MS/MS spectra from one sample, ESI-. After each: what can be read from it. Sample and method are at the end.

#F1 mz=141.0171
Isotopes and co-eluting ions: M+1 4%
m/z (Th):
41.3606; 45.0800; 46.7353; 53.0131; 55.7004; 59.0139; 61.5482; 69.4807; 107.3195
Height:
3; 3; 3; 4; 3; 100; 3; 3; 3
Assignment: Best ion formula, uncertain: C4H6NaO4-. Another ion of the same compound would help confirm this. Confidence 0.68. It comes off at 18.8 min. CE 77.
Assigned peaks: 59.0139: C2H3O2-

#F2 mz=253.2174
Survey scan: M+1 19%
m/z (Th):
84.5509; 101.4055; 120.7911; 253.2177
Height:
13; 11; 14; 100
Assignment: Ion formula C16H29O2-; adduct and structure open. This scan alone may not settle the call. It comes off at 18.8 min. CE 77.

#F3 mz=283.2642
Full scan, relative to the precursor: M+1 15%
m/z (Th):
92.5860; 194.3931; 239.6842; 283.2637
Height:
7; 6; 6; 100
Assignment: Best ion formula, uncertain: C18H35O2-. This scan alone may not settle the call. It comes off at 18.9 min. CE 77.

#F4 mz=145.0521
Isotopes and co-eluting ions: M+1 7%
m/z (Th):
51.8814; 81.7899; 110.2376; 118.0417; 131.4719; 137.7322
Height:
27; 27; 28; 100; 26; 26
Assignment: Ion formula C7H5N4-; adduct and structure open. This scan alone may not settle the call. Some main peaks are unassigned, so the spectrum may be mixed. It comes off at 18.8 min. CE 77.

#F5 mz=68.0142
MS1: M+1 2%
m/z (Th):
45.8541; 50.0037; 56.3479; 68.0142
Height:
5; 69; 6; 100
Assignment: Ion C3H2NO-, likely [M-H]- of C3H3NO; structure open. This scan alone may not settle the call. Confidence 0.84. It comes off at 18.8 min. CE 77.
Possible structures for C3H3NO [M-H]- (probability): Propiolamide, C#CC(N)=O, p=7%; 2-aminocycloprop-2-en-1-one, Nc1cc1=O, p=3%; something else, p=90%
Assigned peaks: 68.0142: precursor; 50.0037: C3N-

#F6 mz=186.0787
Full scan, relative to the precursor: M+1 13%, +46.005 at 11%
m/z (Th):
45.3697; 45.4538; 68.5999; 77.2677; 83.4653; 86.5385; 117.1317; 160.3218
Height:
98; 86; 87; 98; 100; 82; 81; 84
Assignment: Ion formula C9H8N5-; adduct and structure open. This scan alone may not settle the call. Some main peaks are unassigned, so the spectrum may be mixed. It comes off at 18.8 min. CE 77.

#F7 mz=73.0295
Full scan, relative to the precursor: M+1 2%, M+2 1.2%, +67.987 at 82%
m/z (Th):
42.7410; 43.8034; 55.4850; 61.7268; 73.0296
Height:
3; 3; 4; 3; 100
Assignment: Best ion formula, uncertain: C3H5O2-. This scan alone may not settle the call. It comes off at 18.8 min. CE 77.

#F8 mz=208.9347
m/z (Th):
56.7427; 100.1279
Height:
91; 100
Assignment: Best ion formula, uncertain: C2H6ClO5S2-. Another ion of the same compound would help confirm this. Some main peaks are unassigned, so the spectrum may be mixed. It comes off at 18.8 min. CE 77.

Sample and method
Source: Escherichia coli
MS platform: Thermo Orbitrap Exploris 240
This injection: strain: clinical isolate; material: bacterial cell pellet; dose: 4x MIC; time: 2 h; timepoint: 2h; treatment: 4MIC CZA - 0MIC TGC
Title: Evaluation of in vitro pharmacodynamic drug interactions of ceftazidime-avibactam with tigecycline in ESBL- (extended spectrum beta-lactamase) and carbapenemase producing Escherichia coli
